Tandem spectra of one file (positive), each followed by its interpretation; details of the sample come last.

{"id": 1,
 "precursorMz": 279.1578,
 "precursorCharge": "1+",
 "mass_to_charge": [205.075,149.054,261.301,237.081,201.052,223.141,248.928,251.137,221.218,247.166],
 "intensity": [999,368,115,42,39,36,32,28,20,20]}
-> Ion formula probably C16H23O4+. A better scan would help confirm this. Much of the strong signal is not assigned to this ion. Elutes at 11.9 min.

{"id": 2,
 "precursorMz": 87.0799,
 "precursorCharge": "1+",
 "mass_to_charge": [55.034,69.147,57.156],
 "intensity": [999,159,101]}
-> Ion formula probably C5H11O+. A better scan would help confirm this. Much of the strong signal is not assigned to this ion. Elutes at 11.9 min.

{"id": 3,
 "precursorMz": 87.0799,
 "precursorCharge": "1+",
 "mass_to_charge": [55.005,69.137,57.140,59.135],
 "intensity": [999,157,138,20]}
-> The ion is C5H11O+. A better scan would help confirm this. Much of the strong signal is not assigned to this ion. Elutes at 12.0 min.

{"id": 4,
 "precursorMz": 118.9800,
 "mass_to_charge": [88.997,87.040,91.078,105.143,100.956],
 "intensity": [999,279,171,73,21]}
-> Likely inorganic or metal-containing ion. A better scan would help confirm this. Confidence 0.78. Elutes at 12.0 min.

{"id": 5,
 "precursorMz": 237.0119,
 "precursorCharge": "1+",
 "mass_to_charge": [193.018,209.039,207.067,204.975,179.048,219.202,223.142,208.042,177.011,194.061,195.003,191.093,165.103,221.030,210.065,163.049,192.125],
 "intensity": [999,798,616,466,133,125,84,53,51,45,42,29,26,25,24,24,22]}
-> Likely inorganic or metal-containing ion. A better scan would help confirm this. Confidence 0.68. Elutes at 12.0 min.

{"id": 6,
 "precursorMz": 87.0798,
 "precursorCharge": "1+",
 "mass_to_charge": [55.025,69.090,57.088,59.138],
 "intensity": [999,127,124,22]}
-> Ion formula probably C5H11O+. A better scan would help confirm this. Much of the strong signal is not assigned to this ion. Elutes at 12.0 min.

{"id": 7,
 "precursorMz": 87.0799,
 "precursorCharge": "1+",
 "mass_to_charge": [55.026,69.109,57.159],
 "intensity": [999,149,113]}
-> Ion formula probably C5H11O+. A better scan would help confirm this. Much of the strong signal is not assigned to this ion. Elutes at 12.1 min.

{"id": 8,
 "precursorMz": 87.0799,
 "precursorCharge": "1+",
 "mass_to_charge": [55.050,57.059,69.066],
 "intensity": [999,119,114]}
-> Ion formula probably C5H11O+. Much of the strong signal is not assigned to this ion. Elutes at 12.1 min.

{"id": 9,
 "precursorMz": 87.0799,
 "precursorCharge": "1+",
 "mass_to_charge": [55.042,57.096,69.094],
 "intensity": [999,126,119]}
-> Ion formula probably C5H11O+. A better scan would help confirm this. Much of the strong signal is not assigned to this ion. Elutes at 12.1 min.

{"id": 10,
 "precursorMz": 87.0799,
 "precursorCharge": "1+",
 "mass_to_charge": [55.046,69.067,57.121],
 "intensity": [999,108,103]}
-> Ion formula probably C5H11O+. Much of the strong signal is not assigned to this ion. Elutes at 12.1 min.

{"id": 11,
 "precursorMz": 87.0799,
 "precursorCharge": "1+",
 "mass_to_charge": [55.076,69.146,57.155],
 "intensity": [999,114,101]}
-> Ion formula probably C5H11O+. A better scan would help confirm this. Much of the strong signal is not assigned to this ion. Elutes at 12.3 min.

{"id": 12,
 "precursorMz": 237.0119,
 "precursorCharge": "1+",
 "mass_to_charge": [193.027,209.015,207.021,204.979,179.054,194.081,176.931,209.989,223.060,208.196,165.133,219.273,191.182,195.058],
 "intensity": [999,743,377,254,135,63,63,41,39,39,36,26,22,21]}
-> Likely inorganic or metal-containing ion. A better scan would help confirm this. Confidence 0.78. Elutes at 12.6 min.

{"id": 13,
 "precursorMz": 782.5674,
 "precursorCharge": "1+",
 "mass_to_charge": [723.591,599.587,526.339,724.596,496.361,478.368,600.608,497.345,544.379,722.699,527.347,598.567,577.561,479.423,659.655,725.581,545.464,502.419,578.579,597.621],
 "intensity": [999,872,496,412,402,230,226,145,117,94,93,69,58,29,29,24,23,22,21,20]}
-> Ion formula probably C44H81NO8P+. Elutes at 12.9 min.

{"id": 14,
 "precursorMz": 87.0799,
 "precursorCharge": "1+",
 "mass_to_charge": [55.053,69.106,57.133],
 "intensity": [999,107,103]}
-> Ion C5H11O+, likely [M+H]+ of C5H10O; structure open. A better scan would help confirm this. Confidence 0.91. Elutes at 13.2 min.
Fragment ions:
55.053: C4H7+ loss of CH4O
Possible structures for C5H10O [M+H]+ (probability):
Pentanal, CCCCC=O (6%)
2-Pentanone, CCCC(C)=O (5%)
Isovaleraldehyde, CC(C)CC=O (4%)
none of these (85%)

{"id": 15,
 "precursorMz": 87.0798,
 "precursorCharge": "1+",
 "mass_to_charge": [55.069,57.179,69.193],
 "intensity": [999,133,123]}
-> Ion formula probably C5H11O+. A better scan would help confirm this. Much of the strong signal is not assigned to this ion. Elutes at 13.3 min.

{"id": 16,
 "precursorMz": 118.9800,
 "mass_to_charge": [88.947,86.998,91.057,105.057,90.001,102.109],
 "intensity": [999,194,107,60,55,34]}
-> Likely inorganic or metal-containing ion. A better scan would help confirm this. Confidence 0.78. Elutes at 13.3 min.

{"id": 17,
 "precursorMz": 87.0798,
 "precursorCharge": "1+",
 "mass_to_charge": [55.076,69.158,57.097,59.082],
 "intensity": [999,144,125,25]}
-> Ion formula probably C5H11O+. A better scan would help confirm this. Much of the strong signal is not assigned to this ion. Elutes at 13.3 min.

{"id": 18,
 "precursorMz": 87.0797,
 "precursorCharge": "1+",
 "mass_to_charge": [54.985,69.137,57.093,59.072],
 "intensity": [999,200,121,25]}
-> Ion formula probably C5H11O+. A better scan would help confirm this. Much of the strong signal is not assigned to this ion. Elutes at 13.4 min.

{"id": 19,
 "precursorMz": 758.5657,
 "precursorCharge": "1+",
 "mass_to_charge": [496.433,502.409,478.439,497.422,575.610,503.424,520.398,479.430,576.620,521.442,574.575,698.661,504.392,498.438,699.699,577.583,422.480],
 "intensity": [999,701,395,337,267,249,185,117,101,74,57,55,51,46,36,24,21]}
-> Ion formula probably C42H81NO8P+. A better scan would help confirm this. Confidence 0.78. Elutes at 13.4 min.
Fragment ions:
478.439: C27H61NO3P+
496.433: C30H58NO4+
497.422: C30H57O5+
503.424: C29H60O4P+
520.398: C31H54NO5+
575.610: C40H79O+

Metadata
Sample origin: Homo sapiens
Acquired on: LTQ Orbitrap Velos (Thermo Scientific)
Preparation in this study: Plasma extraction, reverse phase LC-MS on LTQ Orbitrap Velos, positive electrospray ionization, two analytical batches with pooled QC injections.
Material: maternal plasma
Project: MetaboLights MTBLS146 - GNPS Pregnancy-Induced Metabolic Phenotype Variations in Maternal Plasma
